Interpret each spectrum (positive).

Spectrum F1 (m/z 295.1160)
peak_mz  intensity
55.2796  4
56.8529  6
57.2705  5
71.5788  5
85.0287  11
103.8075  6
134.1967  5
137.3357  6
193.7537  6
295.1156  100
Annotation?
Tentative composition C13H20NaO6+. This ion alone may not settle the call. Elutes at 2.9 min.

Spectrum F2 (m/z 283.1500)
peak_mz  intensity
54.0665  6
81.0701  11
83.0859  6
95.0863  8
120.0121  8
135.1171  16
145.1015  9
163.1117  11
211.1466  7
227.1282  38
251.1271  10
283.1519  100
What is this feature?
Small ions: 145.1015 C11H13+, 95.0863 C7H11+, 83.0859 C6H11+, 81.0701 C6H9+. Elutes at 3.7 min.

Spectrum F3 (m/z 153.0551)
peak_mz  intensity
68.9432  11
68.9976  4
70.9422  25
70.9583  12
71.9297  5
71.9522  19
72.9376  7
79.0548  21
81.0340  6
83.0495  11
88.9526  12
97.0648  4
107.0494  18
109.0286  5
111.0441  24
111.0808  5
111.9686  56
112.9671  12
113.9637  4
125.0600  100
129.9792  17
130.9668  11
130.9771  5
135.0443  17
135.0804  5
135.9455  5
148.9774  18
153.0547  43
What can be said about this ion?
Ion formula C8H9O3+; adduct and structure open. This scan alone may not settle the call. Elutes at 2.4 min.

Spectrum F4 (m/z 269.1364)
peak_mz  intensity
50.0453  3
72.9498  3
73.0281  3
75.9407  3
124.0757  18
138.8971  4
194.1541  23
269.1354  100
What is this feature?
Small ions: 124.0757 C7H10NO+, 73.0281 C3H5O2+. Elutes at 3.0 min.

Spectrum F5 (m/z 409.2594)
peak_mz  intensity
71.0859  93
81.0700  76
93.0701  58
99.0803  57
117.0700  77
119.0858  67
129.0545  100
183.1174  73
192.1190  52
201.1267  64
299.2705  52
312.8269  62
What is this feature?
Ion formula C23H37O6+; adduct and structure open. This scan alone may not settle the call. Elutes at 4.1 min.
Peak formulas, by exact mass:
- m/z 71.0859 C5H11+
- m/z 81.0700 C6H9+
- m/z 93.0701 C7H9+
- m/z 99.0803 C6H11O+
- m/z 117.0700 C9H9+
- m/z 119.0858 C9H11+
- m/z 129.0545 C6H9O3+
- m/z 183.1174 C14H15+
- m/z 201.1267 C14H17O+

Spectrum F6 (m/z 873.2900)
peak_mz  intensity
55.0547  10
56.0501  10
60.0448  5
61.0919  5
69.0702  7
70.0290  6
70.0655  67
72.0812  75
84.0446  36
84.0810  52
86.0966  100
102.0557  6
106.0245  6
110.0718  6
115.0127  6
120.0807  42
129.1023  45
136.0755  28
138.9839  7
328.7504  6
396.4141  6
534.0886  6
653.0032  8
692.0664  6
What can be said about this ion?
Small ions: 129.1023 C6H13N2O+, 120.0807 C8H10N+, 102.0557 C4H8NO2+, 86.0966 C5H12N+, 84.0810 C5H10N+, 84.0446 C4H6NO+, 72.0812 C4H10N+, 70.0655 C4H8N+, 70.0290 C3H4NO+, 69.0702 C5H9+, 60.0448 C2H6NO+, 56.0501 C3H6N+, 55.0547 C4H7+. Elutes at 4.7 min.

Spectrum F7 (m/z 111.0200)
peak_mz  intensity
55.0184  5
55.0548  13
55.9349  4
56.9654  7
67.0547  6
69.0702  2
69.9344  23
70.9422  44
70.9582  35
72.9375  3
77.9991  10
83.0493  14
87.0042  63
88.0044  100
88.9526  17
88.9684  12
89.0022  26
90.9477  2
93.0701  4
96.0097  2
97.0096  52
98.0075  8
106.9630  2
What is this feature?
Small ions: 55.0184 C3H3O+. Elutes at 4.1 min.

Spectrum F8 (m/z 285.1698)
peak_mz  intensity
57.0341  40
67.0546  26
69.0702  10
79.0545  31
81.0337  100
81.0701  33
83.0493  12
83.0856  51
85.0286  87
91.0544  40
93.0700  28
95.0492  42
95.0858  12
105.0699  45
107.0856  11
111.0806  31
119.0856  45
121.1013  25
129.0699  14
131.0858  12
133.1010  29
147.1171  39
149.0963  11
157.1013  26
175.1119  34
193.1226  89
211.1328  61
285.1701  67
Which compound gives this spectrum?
Likely formula C15H24O5 ([M+H]+, ion C15H25O5+). Likely class: Fatty Acyls. Elutes at 3.3 min.
Possible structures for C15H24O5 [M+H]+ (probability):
- O=C(CCCCCCCc1ccco1)OCC(O)CO (in silico), p=11%
- CCC=CCC1C(=O)CCC1CC(=O)OCC(O)CO, p=10%
- something else, p=79%
Peak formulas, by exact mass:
- m/z 57.0341 C3H5O+
- m/z 67.0546 C5H7+
- m/z 69.0702 C5H9+
- m/z 79.0545 C6H7+
- m/z 81.0337 C5H5O+
- m/z 81.0701 C6H9+
- m/z 83.0493 C5H7O+
- m/z 83.0856 C6H11+
- m/z 85.0286 C4H5O2+
- m/z 91.0544 C7H7+ (loss of C8H18O5)
- m/z 93.0700 C7H9+ (loss of C8H16O5)
- m/z 95.0492 C6H7O+ (loss of C9H18O4)
- m/z 95.0858 C7H11+ (loss of C8H14O5)
- m/z 105.0699 C8H9+ (loss of C7H16O5)
- m/z 107.0856 C8H11+ (loss of C7H14O5)
- m/z 111.0806 C7H11O+ (loss of C8H14O4)
- m/z 119.0856 C9H11+ (loss of C6H14O5)
- m/z 121.1013 C9H13+ (loss of C6H12O5)
- m/z 129.0699 C10H9+ (loss of C5H16O5)
- m/z 131.0858 C10H11+ (loss of C5H14O5)
- m/z 133.1010 C10H13+ (loss of C5H12O5)
- m/z 147.1171 C11H15+ (loss of C4H10O5)
- m/z 149.0963 C10H13O+ (loss of C5H12O4)
- m/z 157.1013 C12H13+ (loss of C3H12O5)
- m/z 175.1119 C12H15O+ (loss of C3H10O4)
- m/z 193.1226 C12H17O2+ (loss of C3H8O3)
- m/z 211.1328 C12H19O3+ (loss of C3H6O2)
- m/z 285.1701 C15H25O5+ precursor

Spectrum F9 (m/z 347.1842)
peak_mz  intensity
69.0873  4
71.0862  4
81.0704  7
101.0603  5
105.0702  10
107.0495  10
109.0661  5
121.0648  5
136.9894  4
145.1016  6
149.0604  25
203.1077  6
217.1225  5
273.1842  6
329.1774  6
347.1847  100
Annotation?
Tentative composition C20H27O5+. This scan alone may not settle the call. Elutes at 4.4 min.
Peak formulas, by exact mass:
- m/z 71.0862 C5H11+
- m/z 81.0704 C6H9+
- m/z 101.0603 C5H9O2+
- m/z 105.0702 C8H9+
- m/z 107.0495 C7H7O+
- m/z 121.0648 C8H9O+
- m/z 145.1016 C11H13+
- m/z 149.0604 C9H9O2+ (loss of C11H18O3)
- m/z 203.1077 C13H15O2+ (loss of C7H12O3)
- m/z 217.1225 C14H17O2+ (loss of C6H10O3)
- m/z 273.1842 C18H25O2+ (loss of C2H2O3)
- m/z 347.1847 C20H27O5+ precursor

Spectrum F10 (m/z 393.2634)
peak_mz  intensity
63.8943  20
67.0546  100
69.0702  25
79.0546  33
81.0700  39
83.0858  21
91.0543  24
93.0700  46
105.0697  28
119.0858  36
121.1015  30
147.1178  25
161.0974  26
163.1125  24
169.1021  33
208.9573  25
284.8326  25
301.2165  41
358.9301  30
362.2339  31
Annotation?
Ion formula C23H37O5+; adduct and structure open. Elutes at 4.4 min.
Peak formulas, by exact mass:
- m/z 67.0546 C5H7+
- m/z 69.0702 C5H9+
- m/z 79.0546 C6H7+
- m/z 81.0700 C6H9+
- m/z 83.0858 C6H11+
- m/z 91.0543 C7H7+
- m/z 93.0700 C7H9+
- m/z 105.0697 C8H9+
- m/z 119.0858 C9H11+
- m/z 121.1015 C9H13+
- m/z 147.1178 C11H15+
- m/z 163.1125 C11H15O+
- m/z 169.1021 C13H13+
- m/z 301.2165 C20H29O2+ (loss of C3H8O3)

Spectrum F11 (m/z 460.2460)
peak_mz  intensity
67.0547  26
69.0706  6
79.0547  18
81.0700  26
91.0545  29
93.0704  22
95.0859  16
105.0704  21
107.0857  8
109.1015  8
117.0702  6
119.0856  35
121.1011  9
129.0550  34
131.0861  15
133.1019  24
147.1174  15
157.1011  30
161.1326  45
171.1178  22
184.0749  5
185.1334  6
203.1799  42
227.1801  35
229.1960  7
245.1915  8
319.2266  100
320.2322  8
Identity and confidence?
Tentative composition C22H39NO7P+. Elutes at 4.5 min.
Peak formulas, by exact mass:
- m/z 67.0547 C5H7+
- m/z 69.0706 C5H9+
- m/z 79.0547 C6H7+
- m/z 81.0700 C6H9+
- m/z 91.0545 C7H7+
- m/z 93.0704 C7H9+
- m/z 95.0859 C7H11+
- m/z 105.0704 C8H9+
- m/z 107.0857 C8H11+
- m/z 109.1015 C8H13+
- m/z 117.0702 C9H9+
- m/z 119.0856 C9H11+
- m/z 121.1011 C9H13+
- m/z 129.0550 C6H9O3+
- m/z 131.0861 C10H11+
- m/z 133.1019 C10H13+
- m/z 147.1174 C11H15+
- m/z 157.1011 C12H13+
- m/z 161.1326 C12H17+
- m/z 171.1178 C13H15+
- m/z 185.1334 C14H17+
- m/z 203.1799 C15H23+
- m/z 227.1801 C17H23+
- m/z 229.1960 C17H25+
- m/z 319.2266 C20H31O3+ (loss of C2H8NO4P)

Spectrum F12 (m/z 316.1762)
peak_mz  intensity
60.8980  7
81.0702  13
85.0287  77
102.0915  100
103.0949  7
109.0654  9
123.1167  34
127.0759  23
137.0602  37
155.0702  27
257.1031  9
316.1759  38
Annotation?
A weak lead: CAR 8:2;O2, C15H25NO6, [M+H]+. Elutes at 2.0 min.
Peak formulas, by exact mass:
- m/z 81.0702 C6H9+
- m/z 85.0287 C4H5O2+
- m/z 102.0915 C5H12NO+
- m/z 109.0654 C7H9O+
- m/z 123.1167 C9H15+ (loss of C6H11NO6)
- m/z 127.0759 C7H11O2+ (loss of C8H15NO4)
- m/z 137.0602 C8H9O2+ (loss of C7H17NO4)
- m/z 155.0702 C8H11O3+ (loss of C7H15NO3)
- m/z 257.1031 C12H17O6+ (loss of C3H9N)
- m/z 316.1759 C15H26NO6+ precursor

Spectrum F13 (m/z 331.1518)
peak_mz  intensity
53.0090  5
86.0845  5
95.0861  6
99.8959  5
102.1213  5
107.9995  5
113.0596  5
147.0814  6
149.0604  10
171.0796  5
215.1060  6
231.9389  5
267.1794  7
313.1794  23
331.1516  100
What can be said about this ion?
Small ions: 113.0596 C6H9O2+, 95.0861 C7H11+. Elutes at 4.3 min.

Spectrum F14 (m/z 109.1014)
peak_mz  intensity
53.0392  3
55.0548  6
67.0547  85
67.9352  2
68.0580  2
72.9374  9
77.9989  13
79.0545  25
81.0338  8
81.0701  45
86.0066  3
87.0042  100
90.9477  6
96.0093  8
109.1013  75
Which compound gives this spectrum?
Ion formula C8H13+; adduct and structure open. Elutes at 3.1 min.
Peak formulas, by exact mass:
- m/z 55.0548 C4H7+ (loss of C4H6)
- m/z 67.0547 C5H7+ (loss of C3H6)
- m/z 79.0545 C6H7+ (loss of C2H6)
- m/z 81.0701 C6H9+ (loss of C2H4)
- m/z 109.1013 C8H13+ precursor

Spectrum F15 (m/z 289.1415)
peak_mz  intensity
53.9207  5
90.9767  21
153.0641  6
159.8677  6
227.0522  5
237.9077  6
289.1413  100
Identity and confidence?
Tentative composition C15H22NaO4+. This ion alone may not settle the call. Elutes at 3.5 min.

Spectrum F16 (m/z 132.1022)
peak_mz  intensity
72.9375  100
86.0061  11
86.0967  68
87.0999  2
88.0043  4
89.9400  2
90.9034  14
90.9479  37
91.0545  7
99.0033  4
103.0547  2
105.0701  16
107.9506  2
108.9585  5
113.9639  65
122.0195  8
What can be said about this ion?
Ion formula C6H14NO2+; adduct and structure open. Some main peaks are unassigned, so the spectrum may be mixed. Elutes at 2.6 min.

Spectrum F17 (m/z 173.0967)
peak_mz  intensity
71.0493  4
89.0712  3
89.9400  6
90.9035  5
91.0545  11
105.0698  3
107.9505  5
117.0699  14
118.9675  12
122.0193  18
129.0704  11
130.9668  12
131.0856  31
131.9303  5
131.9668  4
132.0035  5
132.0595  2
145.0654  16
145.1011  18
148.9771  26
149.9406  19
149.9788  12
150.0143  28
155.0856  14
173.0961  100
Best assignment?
Ion formula C12H13O+; adduct and structure open. Elutes at 3.7 min.

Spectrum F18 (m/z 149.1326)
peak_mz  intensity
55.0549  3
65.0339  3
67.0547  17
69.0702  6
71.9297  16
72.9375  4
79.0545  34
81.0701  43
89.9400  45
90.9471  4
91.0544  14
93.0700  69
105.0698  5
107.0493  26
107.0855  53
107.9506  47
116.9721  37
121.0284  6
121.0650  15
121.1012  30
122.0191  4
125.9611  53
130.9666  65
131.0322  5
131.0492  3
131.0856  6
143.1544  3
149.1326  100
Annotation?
Ion formula C11H17+; adduct and structure open. Elutes at 4.5 min.

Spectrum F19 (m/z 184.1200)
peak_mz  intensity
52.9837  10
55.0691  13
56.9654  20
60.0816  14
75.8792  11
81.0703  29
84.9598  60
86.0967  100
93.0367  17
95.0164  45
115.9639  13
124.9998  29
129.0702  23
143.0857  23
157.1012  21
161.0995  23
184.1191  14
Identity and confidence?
Unassigned. Elutes at 3.5 min.

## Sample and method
Organism or sample type: Mus musculus
MS platform: Q Exactive
Preparation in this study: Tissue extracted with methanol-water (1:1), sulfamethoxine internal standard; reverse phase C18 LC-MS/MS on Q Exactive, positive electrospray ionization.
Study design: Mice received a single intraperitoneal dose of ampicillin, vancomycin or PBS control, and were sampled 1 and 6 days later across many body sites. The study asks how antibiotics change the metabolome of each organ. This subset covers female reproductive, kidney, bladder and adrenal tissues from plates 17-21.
This injection: sex: female; extract: methanol-water (1:1); material: kidney; method: C18 reverse phase, positive ESI, Q Exactive
Dataset: ABX 3D Mouse Plates 17-21
MassIVE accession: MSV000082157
